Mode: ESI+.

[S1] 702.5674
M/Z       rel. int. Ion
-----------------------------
313.274   17        C19H37O3+
339.290   16        C21H39O3+
407.314   15        C25H43O4+
577.517   28        C37H69O4+ loss of C6H7NO2
597.482   13
617.511   13        C39H69O5+ loss of C4H7NO
631.487   17
644.543   30
667.527   100       C43H71O5+ loss of H2O + NH3
702.563   98        C43H76NO6+ precursor
Tentative composition C43H76NO6+. (p = 0.54). Retention 476 s.

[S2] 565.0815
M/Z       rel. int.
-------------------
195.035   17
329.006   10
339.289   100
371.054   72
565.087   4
Tentative composition C16H27N2O16P2+. Much of the strong signal is not assigned to this ion. Retention 477 s.

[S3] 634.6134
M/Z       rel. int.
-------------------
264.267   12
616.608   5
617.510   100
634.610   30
Tentative composition C41H80NO3+. Much of the strong signal is not assigned to this ion. Retention 478 s.

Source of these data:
Sample origin: Rattus norvegicus
Preparation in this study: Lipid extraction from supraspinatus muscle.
This injection: health: rotator cuff tear; setting: right shoulder; material: supraspinatus muscle; time: 60 days after surgery
Dataset: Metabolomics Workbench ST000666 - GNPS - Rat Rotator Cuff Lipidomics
